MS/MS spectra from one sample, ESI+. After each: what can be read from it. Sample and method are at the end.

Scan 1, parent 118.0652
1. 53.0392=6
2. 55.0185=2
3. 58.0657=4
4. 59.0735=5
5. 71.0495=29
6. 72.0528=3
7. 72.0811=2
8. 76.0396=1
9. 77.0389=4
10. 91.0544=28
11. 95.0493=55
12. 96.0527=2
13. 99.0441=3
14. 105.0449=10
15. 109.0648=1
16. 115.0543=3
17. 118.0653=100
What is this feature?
The ion is C8H8N+. Observed at 170 s.

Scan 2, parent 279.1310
1. 61.0111=2
2. 84.0445=2 C4H6NO+
3. 86.0966=4 C5H12N+
4. 91.0543=3 C7H7+
5. 95.0857=5 C7H11+
6. 109.1013=2 C8H13+
7. 110.0714=9
8. 119.0857=16 C9H11+
9. 120.0808=11 C8H10N+
10. 123.0529=5 C4H8N2NaO+
11. 137.0962=24 C9H13O+
12. 138.0996=4
13. 144.0656=7 C6H10NO3+
14. 147.0805=4 C10H11O+
15. 151.0480=12 C5H8N2NaO2+
16. 152.0320=14 C5H7NNaO3+
17. 155.1069=5 C9H15O2+
18. 156.0770=6
19. 165.0912=15 C10H13O2+
20. 166.0956=3
21. 169.0585=15 C5H10N2NaO3+
22. 183.1017=10 C10H15O3+ loss of C2H5N2NaO
23. 201.1120=11 C10H17O4+ loss of C2H3N2Na
24. 202.1156=2
25. 215.0739=4
26. 261.1157=26
27. 262.1059=13 C12H17NNaO4+ loss of NH3
28. 279.1313=100 C12H20N2NaO4+ (precursor)
Annotation?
C12H20N2NaO4+; most likely C12H20N2O4 as [M+Na]+. No structure assigned. Likely class: Carboxylic acids and derivatives. A better scan would help confirm this. Confidence 0.87. Observed at 135 s.

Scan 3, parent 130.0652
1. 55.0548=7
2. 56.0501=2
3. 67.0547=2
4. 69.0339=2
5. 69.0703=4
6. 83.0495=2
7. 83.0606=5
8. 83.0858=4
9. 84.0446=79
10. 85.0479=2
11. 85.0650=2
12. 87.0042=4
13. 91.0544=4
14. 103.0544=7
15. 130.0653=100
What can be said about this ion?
The ion is C9H8N+. Another ion of the same compound would help confirm this. Observed at 130 s.

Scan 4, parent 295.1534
1. 79.0545=4 C6H7+
2. 81.0701=5 C6H9+
3. 85.0286=8 C4H5O2+
4. 91.0543=4 C7H7+
5. 93.0700=8 C7H9+
6. 95.0856=5 C7H11+
7. 107.0856=4 C8H11+
8. 113.0598=4 C6H9O2+
9. 120.0116=4
10. 121.0649=16 C8H9O+
11. 131.0856=4 C10H11+
12. 133.1012=4 C10H13+
13. 135.0806=5 C9H11O+
14. 135.1169=8 C10H15+
15. 149.1326=4 C11H17+
16. 171.1170=4 C13H15+
17. 177.1275=6 C12H17O+
18. 181.1012=4
19. 193.0861=11 C11H13O3+
20. 195.1379=7 C12H19O2+
21. 199.1120=5 C14H15O+ loss of H9NaO4
22. 213.1281=6
23. 223.1121=4
24. 231.1384=5
25. 241.1224=10
26. 259.1331=14
27. 277.1447=18
28. 295.1512=100 C14H24NaO5+ (precursor)
Identity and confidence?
Tentative composition C14H24NaO5+. Another ion of the same compound would help confirm this. Confidence 0.83. Observed at 150 s.

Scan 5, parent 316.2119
1. 60.0813=18 C3H10N+
2. 67.0547=4
3. 69.0703=5 C5H9+
4. 81.0702=4 C6H9+
5. 84.0811=4
6. 85.0286=31 C4H5O2+
7. 93.0700=5 C7H9+
8. 95.0857=74 C7H11+
9. 107.0857=3
10. 109.1015=3
11. 113.0962=100 C7H13O+
12. 114.0995=4
13. 119.0855=2
14. 131.0856=2
15. 133.1013=3
16. 137.0966=2
17. 144.1022=5 C7H14NO2+
18. 145.0496=6 C6H9O4+
19. 145.1014=2
20. 149.0965=2
21. 155.1067=6 C9H15O2+
22. 173.1174=4
23. 243.1381=3
24. 245.1539=6 C16H21O2+ loss of H9NO3
25. 257.1385=9 C13H21O5+ loss of C3H9N
26. 261.1485=3
27. 263.1641=4
28. 316.2120=93 C16H30NO5+ (precursor)
Identity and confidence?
C16H30NO5+; most likely C16H29NO5 as [M+H]+. No structure assigned. Confidence 0.88. Observed at 158 s.

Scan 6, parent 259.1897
1. 57.0704=19 C4H9+
2. 67.0546=41 C5H7+
3. 69.0703=17 C5H9+
4. 71.0859=78 C5H11+
5. 79.0545=30 C6H7+
6. 81.0701=51 C6H9+
7. 83.0857=15 C6H11+
8. 85.1014=82 C6H13+
9. 93.0700=57 C7H9+
10. 95.0856=63 C7H11+
11. 97.0649=15 C6H9O+
12. 99.0806=85 C6H11O+
13. 107.0856=46 C8H11+
14. 109.1013=36 C8H13+
15. 113.0598=15 C6H9O2+
16. 113.0962=98 C7H13O+
17. 121.1013=50 C9H13+
18. 123.0805=14 C8H11O+
19. 131.0856=18 C10H11+
20. 135.0805=25 C9H11O+
21. 139.1118=100 C9H15O+
22. 145.1013=16 C11H13+
23. 149.0963=27
24. 163.1483=39 C12H19+ loss of C2H8O4
25. 177.1640=20 C13H21+ loss of CH6O4
26. 187.1484=33 C14H19+ loss of H8O4
27. 205.1590=62 C14H21O+ loss of 3 H2O
28. 223.1696=69 C14H23O2+ loss of 2 H2O
What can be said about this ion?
A weak lead: FA 14:1;O2, C14H26O4, [M+H]+. Confidence 0.51. Observed at 189 s.

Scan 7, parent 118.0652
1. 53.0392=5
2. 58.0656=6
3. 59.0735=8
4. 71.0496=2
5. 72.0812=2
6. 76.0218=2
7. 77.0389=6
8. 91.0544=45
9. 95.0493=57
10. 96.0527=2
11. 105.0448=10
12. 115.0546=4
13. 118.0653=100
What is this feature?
The ion is C8H8N+. Observed at 181 s.

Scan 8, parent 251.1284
1. 67.0546=19 C5H7+
2. 69.0703=12 C5H9+
3. 81.0701=23 C6H9+
4. 85.0286=12 C4H5O2+
5. 91.0543=17 C7H7+
6. 93.0700=13 C7H9+
7. 105.0700=19 C8H9+
8. 107.0856=26 C8H11+
9. 109.0650=10 C7H9O+
10. 109.1013=100 C8H13+
11. 121.0649=9 C8H9O+
12. 121.1012=13 C9H13+
13. 123.0805=9 C8H11O+
14. 123.1169=12 C9H15+
15. 127.1118=30 C8H15O+
16. 131.0856=11 C10H11+
17. 133.1012=59 C10H13+
18. 145.1013=17 C11H13+
19. 151.1119=49 C10H15O+
20. 169.1012=13 C13H13+ loss of CH6O4
21. 169.1224=15 C10H17O2+ loss of C4H2O2
22. 173.0963=15 C12H13O+ loss of C2H6O3
23. 187.1120=27 C13H15O+ loss of CH2O2 + H2O
24. 191.1070=19 C12H15O2+ loss of C2H4O2
25. 205.1226=18 C13H17O2+ loss of CH2O2
26. 215.1071=25 C14H15O2+ loss of 2 H2O
27. 233.1182=38 C14H17O3+ loss of H2O
28. 251.1267=50 C14H19O4+ (precursor)
Which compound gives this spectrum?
The ion is C14H19O4+. A better scan would help confirm this. Confidence 0.93. Observed at 155 s.

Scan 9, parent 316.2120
1. 60.0813=14 C3H10N+
2. 67.0547=4 C5H7+
3. 85.0286=38 C4H5O2+
4. 95.0856=7 C7H11+
5. 109.1013=100 C8H13+
6. 110.1046=4
7. 111.0805=5 C7H11O+
8. 112.0838=3
9. 137.0962=13 C9H13O+
10. 144.1021=4
11. 155.1068=10 C9H15O2+
12. 173.1174=8 C9H17O3+
13. 239.1279=3
14. 257.1383=5 C13H21O5+ loss of C3H9N
15. 316.2117=66 C16H30NO5+ (precursor)
Identity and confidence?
A weak lead: CAR 9:1;O, C16H29NO5, [M+H]+. Confidence 0.69. Observed at 133 s.

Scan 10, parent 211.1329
1. 55.0548=15 C4H7+
2. 57.0340=18 C3H5O+
3. 67.0547=30 C5H7+
4. 69.0703=40 C5H9+
5. 71.0495=16 C4H7O+
6. 79.0545=24 C6H7+
7. 81.0701=28 C6H9+
8. 83.0858=20 C6H11+
9. 91.0544=40 C7H7+
10. 93.0700=36 C7H9+
11. 95.0493=37 C6H7O+
12. 95.0857=25 C7H11+
13. 97.0650=21 C6H9O+
14. 105.0700=36 C8H9+
15. 107.0856=23 C8H11+
16. 109.0650=32 C7H9O+
17. 109.1014=17 C8H13+
18. 113.0598=15 C6H9O2+ loss of C6H10O
19. 119.0857=40 C9H11+ loss of C3H8O3
20. 123.0442=27 C7H7O2+ loss of C5H12O
21. 133.1013=70 C10H13+ loss of C2H6O3
22. 147.1170=63 C11H15+ loss of CH2O2 + H2O
23. 151.1120=100 C10H15O+ loss of C2H4O2
24. 165.0549=80
25. 165.1276=36 C11H17O+ loss of CH2O2
26. 175.1120=38 C12H15O+ loss of 2 H2O
27. 193.1225=40 C12H17O2+ loss of H2O
28. 211.1333=18 C12H19O3+ (precursor)
Annotation?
[M+H]+ of C12H18O3; best candidate, uncertain: Jasmonic acid, CCC=CCC1C(=O)CCC1CC(=O)O. Confidence 0.64. Observed at 161 s.
Structure candidates for C12H18O3 [M+H]+, most likely first: Jasmonic acid, CCC=CCC1C(=O)CCC1CC(=O)O 0.64 | not listed 0.36

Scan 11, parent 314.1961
1. 55.0548=2
2. 60.0813=15 C3H10N+
3. 67.0546=12 C5H7+
4. 81.0702=3
5. 83.0857=4 C6H11+
6. 85.0286=28 C4H5O2+
7. 91.0542=3
8. 93.0700=15 C7H9+
9. 100.0756=2
10. 105.0699=2
11. 107.0856=4
12. 111.0805=100 C7H11O+
13. 112.0838=2
14. 120.0809=5 C8H10N+
15. 131.0855=2
16. 133.0648=3
17. 133.1012=3
18. 135.0805=3
19. 144.1019=4 C7H14NO2+
20. 145.0496=4 C6H9O4+
21. 153.0912=4 C9H13O2+
22. 169.1339=2
23. 175.1119=3
24. 197.0807=3
25. 203.1068=2
26. 237.1122=3
27. 255.1228=4 C13H19O5+ loss of C3H9N
28. 314.1958=68 C16H28NO5+ (precursor)
Best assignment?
Tentative composition C16H28NO5+. A better scan would help confirm this. Confidence 0.72. Observed at 148 s.

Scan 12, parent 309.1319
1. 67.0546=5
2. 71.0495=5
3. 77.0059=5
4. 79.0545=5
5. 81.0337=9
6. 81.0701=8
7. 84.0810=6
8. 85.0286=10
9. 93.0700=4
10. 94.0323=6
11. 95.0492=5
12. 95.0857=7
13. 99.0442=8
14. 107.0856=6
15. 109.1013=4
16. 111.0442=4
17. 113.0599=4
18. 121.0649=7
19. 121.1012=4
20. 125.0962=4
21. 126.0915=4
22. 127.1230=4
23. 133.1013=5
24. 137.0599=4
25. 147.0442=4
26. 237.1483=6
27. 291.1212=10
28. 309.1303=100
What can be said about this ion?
Neutral losses: H2O to 291.1212. Small ions: 133.1013 C10H13+, 127.1230 C7H15N2+, 121.1012 C9H13+, 109.1013 C8H13+, 107.0856 C8H11+, 95.0857 C7H11+, 93.0700 C7H9+, 85.0286 C4H5O2+, 84.0810 C5H10N+, 81.0701 C6H9+, 81.0337 C5H5O+, 79.0545 C6H7+, 71.0495 C4H7O+, 67.0546 C5H7+. Tentative formulas, best first: C12H25N2O3S2+, score 0.26. Observed at 138 s.

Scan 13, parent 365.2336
1. 81.0701=12 C6H9+
2. 93.0700=11 C7H9+
3. 95.0856=14 C7H11+
4. 107.0856=13 C8H11+
5. 109.1013=9 C8H13+
6. 121.0648=16 C8H9O+
7. 121.1012=9 C9H13+
8. 135.0805=13 C9H11O+
9. 135.1167=9 C10H15+
10. 147.0806=9 C10H11O+
11. 147.1170=15 C11H15+
12. 149.1327=25 C11H17+
13. 161.0963=12 C11H13O+
14. 175.1119=14 C12H15O+
15. 225.1639=22
16. 243.1744=23 C17H23O+
17. 251.1794=11 C19H23+
18. 269.1898=25 C19H25O+ loss of C2H8O4
19. 281.1897=10 C20H25O+ loss of CH8O4
20. 283.2051=13 C20H27O+ loss of CH6O4
21. 287.1999=11 C19H27O2+ loss of C2H6O3
22. 293.1896=15 C21H25O+ loss of H8O4
23. 299.2001=28 C20H27O2+ loss of CH6O3
24. 311.1999=47 C21H27O2+ loss of 3 H2O
25. 317.2112=21 C20H29O3+ loss of CH4O2
26. 329.2111=100 C21H29O3+ loss of 2 H2O
27. 330.2144=9
28. 347.2221=82 C21H31O4+ loss of H2O
What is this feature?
Tentatively Tetrahydrocortisone, CC12CCC(O)CC1CCC1C2C(=O)CC2(C)C1CCC2(O)C(=O)CO or a related isomer (C21H32O5, [M+H]+). Likely class: Steroids and steroid derivatives. Confidence 0.65. Observed at 186 s.
Structure candidates for C21H32O5 [M+H]+, most likely first: Tetrahydrocortisone, CC12CCC(O)CC1CCC1C2C(=O)CC2(C)C1CCC2(O)C(=O)CO 0.44 | 18-Hydroxy-11-dehydrotetrahydrocorticosterone, CC12CCC(O)CC1CCC1C2C(=O)CC2(CO)C(C(=O)CO)CCC12 0.09 | CC12C=CC(=O)CC1CCC1C2CCC2(C)C1C(O)CC2(O)C(O)CO 0.04 | CC12C(=CC(=O)CC1O)CCC1C2CCC2(C)C1CCC2(O)C(O)CO 0.04 | not listed 0.39

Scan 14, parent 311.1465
1. 60.0813=9
2. 79.0545=8 C6H7+
3. 81.0701=5 C6H9+
4. 85.0286=61 C4H5O2+
5. 86.0319=4
6. 93.0701=6 C7H9+
7. 105.0702=5 C8H9+
8. 107.0857=12 C8H11+
9. 109.0649=5 C7H9O+
10. 111.0440=5 C6H7O2+
11. 119.0856=4 C9H11+
12. 121.0649=5 C8H9O+
13. 121.1014=6 C9H13+
14. 130.0501=6
15. 131.0856=5 C10H11+
16. 135.0806=4 C9H11O+
17. 137.0961=5 C9H13O+
18. 147.0803=6 C10H11O+
19. 149.0963=6 C10H13O+
20. 165.0911=7 C10H13O2+
21. 215.1071=5 C14H15O2+ loss of H9NaO4
22. 229.1226=8
23. 247.1324=5
24. 257.1171=6
25. 271.0790=6
26. 275.1280=8
27. 293.1367=21 C14H22NaO5+ loss of H2O
28. 311.1459=100 C14H24NaO6+ (precursor)
Identity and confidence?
C14H24NaO6+; most likely C14H24O6 as [M+Na]+. No structure assigned. A better scan would help confirm this. Confidence 0.85. Observed at 134 s.

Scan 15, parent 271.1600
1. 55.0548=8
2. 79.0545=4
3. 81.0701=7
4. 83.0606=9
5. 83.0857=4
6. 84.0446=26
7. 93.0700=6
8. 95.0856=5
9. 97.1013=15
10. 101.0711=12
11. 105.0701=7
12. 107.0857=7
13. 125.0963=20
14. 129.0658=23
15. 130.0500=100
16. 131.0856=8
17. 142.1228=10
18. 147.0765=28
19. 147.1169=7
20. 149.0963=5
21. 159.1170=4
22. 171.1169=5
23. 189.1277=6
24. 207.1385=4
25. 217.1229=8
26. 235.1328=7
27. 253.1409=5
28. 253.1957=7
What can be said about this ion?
Small ions: 101.0711 C4H9N2O+, 84.0446 C4H6NO+, 83.0606 C4H7N2+, 55.0548 C4H7+. Observed at 172 s.

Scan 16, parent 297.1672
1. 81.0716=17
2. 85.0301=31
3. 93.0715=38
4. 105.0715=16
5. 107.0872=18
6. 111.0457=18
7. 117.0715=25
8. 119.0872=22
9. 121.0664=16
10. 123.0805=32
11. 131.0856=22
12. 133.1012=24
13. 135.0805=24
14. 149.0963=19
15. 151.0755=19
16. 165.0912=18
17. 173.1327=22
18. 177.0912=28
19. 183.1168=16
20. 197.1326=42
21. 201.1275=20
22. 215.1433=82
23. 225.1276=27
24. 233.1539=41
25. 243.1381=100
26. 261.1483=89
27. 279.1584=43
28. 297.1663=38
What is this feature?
Tentative composition C14H26NaO5+. Another ion of the same compound would help confirm this. Observed at 163 s.

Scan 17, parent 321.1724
1. 67.0547=33 C5H7+
2. 69.0703=21 C5H9+
3. 71.0859=35 C5H11+
4. 79.0545=36 C6H7+
5. 81.0701=47 C6H9+
6. 93.0700=27 C7H9+
7. 95.0856=62 C7H11+
8. 97.0649=26 C6H9O+
9. 99.0805=48 C6H11O+
10. 105.0700=24 C8H9+
11. 107.0856=20 C8H11+
12. 109.1013=28 C8H13+
13. 119.0856=36 C9H11+
14. 123.0805=33 C8H11O+
15. 129.0547=33 C6H9O3+
16. 133.1012=22 C10H13+
17. 137.0598=26 C8H9O2+
18. 137.0961=20 C9H13O+
19. 139.0754=32 C8H11O2+
20. 161.1326=32 C12H17+
21. 165.0912=29 C10H13O2+
22. 175.1483=41 C13H19+
23. 193.1588=62 C13H21O+
24. 203.1432=36 C14H19O+
25. 221.1539=100 C14H21O2+
26. 239.1638=41 C14H23O3+ loss of C4H2O2
27. 303.1608=35 C18H23O4+ loss of H2O
28. 321.1697=64 C18H25O5+ (precursor)
What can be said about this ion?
Tentative composition C18H25O5+. Confidence 0.66. Observed at 178 s.

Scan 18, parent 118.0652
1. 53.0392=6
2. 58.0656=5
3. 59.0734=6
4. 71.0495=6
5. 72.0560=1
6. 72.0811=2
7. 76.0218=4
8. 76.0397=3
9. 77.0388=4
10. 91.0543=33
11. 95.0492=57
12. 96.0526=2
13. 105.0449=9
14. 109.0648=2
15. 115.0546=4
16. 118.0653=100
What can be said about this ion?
The ion is C8H8N+. Observed at 149 s.

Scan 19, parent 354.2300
1. 57.0340=3
2. 60.0813=24 C3H10N+
3. 79.0545=4
4. 81.0701=4
5. 83.0494=3
6. 85.0286=100 C4H5O2+
7. 91.0543=13 C7H7+
8. 93.0700=10 C7H9+
9. 103.0390=2
10. 105.0700=25 C8H9+
11. 107.0856=3
12. 119.0856=6 C9H11+
13. 129.0701=2
14. 131.0856=7 C10H11+
15. 133.1013=70 C10H13+
16. 134.1046=3
17. 135.0805=3
18. 137.0598=2
19. 144.1020=7 C7H14NO2+
20. 147.1169=13 C11H15+
21. 157.0497=6 C7H9O4+
22. 157.1013=6 C12H13+
23. 175.1119=13 C12H15O+
24. 193.1225=4
25. 277.1432=3
26. 336.2169=20 C19H30NO4+ loss of H2O
27. 354.2280=95 C19H32NO5+ (precursor)
Annotation?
A weak lead: CAR 12:3;O, C19H31NO5, [M+H]+. Confidence 0.55. Observed at 162 s.

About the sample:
Sample origin: Homo sapiens
Mass spectrometer: Q Exactive
Preparation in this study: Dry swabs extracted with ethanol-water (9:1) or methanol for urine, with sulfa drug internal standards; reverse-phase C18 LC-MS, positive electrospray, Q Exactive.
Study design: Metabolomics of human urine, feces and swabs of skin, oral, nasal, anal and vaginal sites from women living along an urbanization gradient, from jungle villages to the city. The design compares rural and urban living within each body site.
Run details: clinical group: healthy; extract: methanol; material: urine; method: C18 positive ESI, Q Exactive
Dataset: Amerindians UrbanizationGradient
